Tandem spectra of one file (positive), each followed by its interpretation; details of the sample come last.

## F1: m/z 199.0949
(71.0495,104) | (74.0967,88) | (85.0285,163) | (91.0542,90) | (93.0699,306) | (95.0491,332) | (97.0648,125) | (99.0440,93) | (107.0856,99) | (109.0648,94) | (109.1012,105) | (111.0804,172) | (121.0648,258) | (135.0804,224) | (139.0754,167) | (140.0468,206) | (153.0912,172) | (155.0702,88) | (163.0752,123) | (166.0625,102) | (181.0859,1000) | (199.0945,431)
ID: Ion C10H15O4+, likely [M+H]+ of C10H14O4; structure open. RT = 83 s.
Fragment ions: 199.0945 C10H15O4+ precursor; 181.0859 C10H13O3+; 166.0625 C9H10O3+•; 163.0752 C10H11O2+; 155.0702 C8H11O3+; 153.0912 C9H13O2+; 140.0468 C7H8O3+•; 139.0754 C8H11O2+; 135.0804 C9H11O+; 121.0648 C8H9O+; 111.0804 C7H11O+; 109.1012 C8H13+; 109.0648 C7H9O+; 107.0856 C8H11+; 99.0440 C5H7O2+; 97.0648 C6H9O+; 95.0491 C6H7O+; 93.0699 C7H9+; 91.0542 C7H7+; 85.0285 C4H5O2+; 71.0495 C4H7O+

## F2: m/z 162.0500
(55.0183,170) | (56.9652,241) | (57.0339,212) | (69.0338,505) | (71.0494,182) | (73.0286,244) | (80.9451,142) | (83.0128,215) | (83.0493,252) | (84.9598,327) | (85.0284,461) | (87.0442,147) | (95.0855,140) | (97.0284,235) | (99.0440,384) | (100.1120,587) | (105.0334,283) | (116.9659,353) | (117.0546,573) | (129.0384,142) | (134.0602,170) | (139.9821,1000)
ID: No confident formula. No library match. RT = 84 s

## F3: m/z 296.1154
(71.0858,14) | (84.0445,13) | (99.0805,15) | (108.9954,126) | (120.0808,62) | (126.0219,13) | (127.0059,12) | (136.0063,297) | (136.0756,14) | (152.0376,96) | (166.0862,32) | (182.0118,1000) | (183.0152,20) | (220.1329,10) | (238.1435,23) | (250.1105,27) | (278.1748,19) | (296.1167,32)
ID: Ion C11H22NO6S+, likely [M+H]+ of C11H21NO6S; structure open. Class: Carboxylic acids and derivatives. RT = 85 s.
Fragment ions: 296.1167 C11H22NO6S+ precursor; 182.0118 C4H8NO5S+; 152.0376 C4H10NO3S+; 136.0063 C3H6NO3S+; 120.0808 C8H10N+; 108.9954 C2H5O3S+
Possible structures for C11H21NO6S [M+H]+ (probability): 0.19 CCCCCC(=O)CC(NCCS(=O)(=O)O)C(=O)O (in silico); 0.81 not listed

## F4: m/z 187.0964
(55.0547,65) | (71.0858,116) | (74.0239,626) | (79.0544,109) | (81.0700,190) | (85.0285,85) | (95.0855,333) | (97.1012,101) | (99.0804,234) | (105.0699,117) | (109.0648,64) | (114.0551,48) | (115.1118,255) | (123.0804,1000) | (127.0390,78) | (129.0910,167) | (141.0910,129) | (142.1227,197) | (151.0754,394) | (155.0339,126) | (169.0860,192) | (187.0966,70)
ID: Ion C9H15O4+, likely [M+H]+ of C9H14O4; structure open. RT = 85 s.
Fragment ions: 187.0966 C9H15O4+ precursor; 169.0860 C9H13O3+; 151.0754 C9H11O2+; 141.0910 C8H13O2+; 129.0910 C7H13O2+; 127.0390 C6H7O3+; 123.0804 C8H11O+; 115.1118 C7H15O+; 109.0648 C7H9O+; 105.0699 C8H9+; 99.0804 C6H11O+; 97.1012 C7H13+; 95.0855 C7H11+; 85.0285 C4H5O2+; 81.0700 C6H9+; 79.0544 C6H7+; 71.0858 C5H11+; 55.0547 C4H7+

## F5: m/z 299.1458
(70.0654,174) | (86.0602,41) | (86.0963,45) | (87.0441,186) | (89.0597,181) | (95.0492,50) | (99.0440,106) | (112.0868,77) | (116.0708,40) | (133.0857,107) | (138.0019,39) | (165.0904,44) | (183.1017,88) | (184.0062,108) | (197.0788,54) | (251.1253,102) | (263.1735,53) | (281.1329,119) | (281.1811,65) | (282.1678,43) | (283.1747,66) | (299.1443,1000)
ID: Ranked ion formulas (unconfirmed): C11H19N6O4+ (score 0.84, explains 72%). If right, neutral C11H18N6O4, [M+H]+. Under C11H19N6O4+: main product ions: 251.1253 C10H15N6O2+, 197.0788 C6H9N6O2+, 133.0857 C6H13O3+, 116.0708 C5H10NO2+, 112.0868 C5H10N3+, 99.0440 C5H7O2+, 95.0492 C6H7O+, 89.0597 C4H9O2+, 87.0441 C4H7O2+, 86.0963 C5H12N+, 86.0602 C4H8NO+, 70.0654 C4H8N+. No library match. RT = 87 s

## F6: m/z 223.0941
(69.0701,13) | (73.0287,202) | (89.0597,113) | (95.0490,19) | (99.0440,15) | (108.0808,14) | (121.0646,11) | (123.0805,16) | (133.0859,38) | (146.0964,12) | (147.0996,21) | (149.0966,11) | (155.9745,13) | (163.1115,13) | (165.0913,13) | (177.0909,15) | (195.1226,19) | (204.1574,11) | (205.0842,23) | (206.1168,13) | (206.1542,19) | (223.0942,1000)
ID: Ion C10H16NaO4+, likely [M+Na]+ of C10H16O4; structure open. Another ion of the same compound would help confirm this. RT = 87 s.
Fragment ions: 223.0942 C10H16NaO4+ precursor; 205.0842 C10H14NaO3+; 165.0913 C10H13O2+; 149.0966 C10H13O+; 133.0859 C6H13O3+; 123.0805 C8H11O+; 121.0646 C8H9O+; 99.0440 C5H7O2+; 95.0490 C6H7O+; 89.0597 C4H9O2+; 73.0287 C3H5O2+; 69.0701 C5H9+

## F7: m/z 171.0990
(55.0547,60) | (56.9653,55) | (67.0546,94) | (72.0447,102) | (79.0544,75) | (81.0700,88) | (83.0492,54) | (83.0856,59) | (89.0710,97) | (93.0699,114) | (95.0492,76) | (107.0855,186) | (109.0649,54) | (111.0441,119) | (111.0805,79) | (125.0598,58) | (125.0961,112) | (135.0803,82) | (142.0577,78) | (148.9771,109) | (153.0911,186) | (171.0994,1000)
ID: The ion is C7H16NaO3+. Another ion of the same compound would help confirm this. RT = 88 s

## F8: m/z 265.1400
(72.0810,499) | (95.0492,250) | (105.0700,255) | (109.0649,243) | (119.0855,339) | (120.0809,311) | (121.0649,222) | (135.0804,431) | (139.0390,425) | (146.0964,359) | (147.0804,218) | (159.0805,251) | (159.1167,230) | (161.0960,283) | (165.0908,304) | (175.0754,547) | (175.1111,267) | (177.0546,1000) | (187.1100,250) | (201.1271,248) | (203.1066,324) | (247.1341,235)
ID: By mass alone: 109.0649 C7H9O+, 95.0492 C6H7O+, 72.0810 C4H10N+. No confident formula. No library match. RT = 89 s

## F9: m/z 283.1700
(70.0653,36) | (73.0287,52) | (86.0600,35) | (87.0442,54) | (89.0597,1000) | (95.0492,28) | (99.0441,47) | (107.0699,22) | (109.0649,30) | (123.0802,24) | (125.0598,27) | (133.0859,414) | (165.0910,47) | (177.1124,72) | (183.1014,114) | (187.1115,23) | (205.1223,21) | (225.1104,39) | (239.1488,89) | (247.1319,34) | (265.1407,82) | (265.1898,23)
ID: By mass alone: 133.0859 C6H13O3+, 89.0597 C4H9O2+, 87.0442 C4H7O2+, 73.0287 C3H5O2+. Often a marker: 133.0859 (polyethylene glycol unit), 89.0597 (polyethylene glycol unit); isomers are possible. No confident formula. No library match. RT = 90 s

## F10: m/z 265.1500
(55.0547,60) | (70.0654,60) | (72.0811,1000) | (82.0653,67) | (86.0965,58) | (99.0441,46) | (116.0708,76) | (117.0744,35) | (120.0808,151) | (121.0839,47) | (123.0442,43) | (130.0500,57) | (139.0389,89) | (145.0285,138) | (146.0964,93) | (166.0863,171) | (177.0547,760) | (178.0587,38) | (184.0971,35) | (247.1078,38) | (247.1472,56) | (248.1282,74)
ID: By mass alone: 146.0964 C10H12N+, 130.0500 C5H8NO3+, 120.0808 C8H10N+, 116.0708 C5H10NO2+, 86.0965 C5H12N+, 82.0653 C5H8N+, 72.0811 C4H10N+, 70.0654 C4H8N+, 55.0547 C4H7+. Often a marker: 120.0808 (phenylalanine immonium); isomers are possible. No confident formula. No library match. RT = 92 s

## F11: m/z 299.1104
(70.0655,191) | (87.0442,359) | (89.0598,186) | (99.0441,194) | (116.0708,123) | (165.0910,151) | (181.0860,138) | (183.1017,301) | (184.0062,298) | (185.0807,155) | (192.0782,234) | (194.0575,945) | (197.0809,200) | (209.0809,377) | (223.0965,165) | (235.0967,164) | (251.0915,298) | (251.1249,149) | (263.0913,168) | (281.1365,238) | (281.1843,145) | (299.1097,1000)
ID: By mass alone: 116.0708 C5H10NO2+, 99.0441 C5H7O2+, 89.0598 C4H9O2+, 87.0442 C4H7O2+, 70.0655 C4H8N+. Often a marker: 89.0598 (polyethylene glycol unit), 70.0655 (proline immonium); isomers are possible. No confident formula. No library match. RT = 92 s

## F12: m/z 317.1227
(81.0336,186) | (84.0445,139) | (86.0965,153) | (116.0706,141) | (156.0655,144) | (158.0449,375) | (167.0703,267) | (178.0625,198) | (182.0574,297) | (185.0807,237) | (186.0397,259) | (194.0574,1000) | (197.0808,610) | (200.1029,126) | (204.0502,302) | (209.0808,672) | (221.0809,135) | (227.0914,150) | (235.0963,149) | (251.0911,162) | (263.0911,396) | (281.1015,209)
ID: Losses from the precursor: 2 H2O to 281.1015, 3 H2O to 263.0911, C5H8O4 to 185.0807. By mass alone: 156.0655 C7H10NO3+, 116.0706 C5H10NO2+, 86.0965 C5H12N+, 84.0445 C4H6NO+, 81.0336 C5H5O+. Often a marker: 86.0965 (leucine or isoleucine immonium); isomers are possible. No confident formula. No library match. RT = 93 s

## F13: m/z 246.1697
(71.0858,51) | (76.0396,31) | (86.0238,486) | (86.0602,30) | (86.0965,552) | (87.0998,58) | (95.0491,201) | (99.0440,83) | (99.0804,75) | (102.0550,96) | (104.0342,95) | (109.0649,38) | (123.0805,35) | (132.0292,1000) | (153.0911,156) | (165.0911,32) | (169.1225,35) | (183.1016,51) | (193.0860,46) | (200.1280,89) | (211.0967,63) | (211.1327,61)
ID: Ion formula probably C12H24NO4+. RT = 94 s.
Fragment ions: 211.1327 C12H19O3+; 200.1280 C10H18NO3+; 183.1016 C10H15O3+; 153.0911 C9H13O2+; 132.0292 C4H6NO4+; 104.0342 C3H6NO3+; 102.0550 C4H8NO2+; 99.0804 C6H11O+; 99.0440 C5H7O2+; 95.0491 C6H7O+; 86.0965 C5H12N+; 86.0238 C3H4NO2+; 71.0858 C5H11+

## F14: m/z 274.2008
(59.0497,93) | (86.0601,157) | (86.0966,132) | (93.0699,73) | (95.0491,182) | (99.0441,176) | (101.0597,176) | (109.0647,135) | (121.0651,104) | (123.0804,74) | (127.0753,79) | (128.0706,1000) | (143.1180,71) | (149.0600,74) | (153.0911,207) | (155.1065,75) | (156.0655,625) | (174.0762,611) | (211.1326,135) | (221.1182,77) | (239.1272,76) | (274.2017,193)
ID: Ion formula probably C14H28NO4+. This scan alone may not settle the call. RT = 94 s.
Fragment ions: 274.2017 C14H28NO4+ precursor; 211.1326 C12H19O3+; 174.0762 C7H12NO4+; 155.1065 C9H15O2+; 149.0600 C9H9O2+; 128.0706 C6H10NO2+; 127.0753 C7H11O2+; 123.0804 C8H11O+; 121.0651 C8H9O+; 109.0647 C7H9O+; 101.0597 C5H9O2+; 99.0441 C5H7O2+; 95.0491 C6H7O+; 93.0699 C7H9+; 86.0966 C5H12N+; 86.0601 C4H8NO+; 59.0497 C3H7O+

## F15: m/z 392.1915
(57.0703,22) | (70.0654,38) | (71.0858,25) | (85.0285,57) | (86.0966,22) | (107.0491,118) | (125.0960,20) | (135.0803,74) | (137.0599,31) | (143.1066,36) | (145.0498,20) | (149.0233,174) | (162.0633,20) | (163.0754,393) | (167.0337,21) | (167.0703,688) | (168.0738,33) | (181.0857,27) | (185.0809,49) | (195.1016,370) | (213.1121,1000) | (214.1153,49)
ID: Tentatively Dihydrosyringin, COc1cc(CCCO)cc(OC)c1OC1OC(CO)C(O)C(O)C1O or a related isomer (C17H26O9, [M+NH4]+). Class: Organooxygen compounds. RT = 95 s.
Fragment ions: 213.1121 C11H17O4+; 195.1016 C11H15O3+; 185.0809 C9H13O4+; 167.0703 C9H11O3+; 163.0754 C10H11O2+; 149.0233 C8H5O3+; 135.0803 C9H11O+; 107.0491 C7H7O+; 85.0285 C4H5O2+
Possible structures for C17H26O9 [M+NH4]+ (probability): 0.62 Dihydrosyringin, COc1cc(CCCO)cc(OC)c1OC1OC(CO)C(O)C(O)C1O; 0.38 not listed

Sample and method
Source given for the study: environmental samples
Acquired on: Q Exactive
Preparation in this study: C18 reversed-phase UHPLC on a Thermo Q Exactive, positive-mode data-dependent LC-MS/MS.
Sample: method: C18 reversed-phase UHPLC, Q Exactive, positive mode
Project: EMP 500 Metabolomics
MassIVE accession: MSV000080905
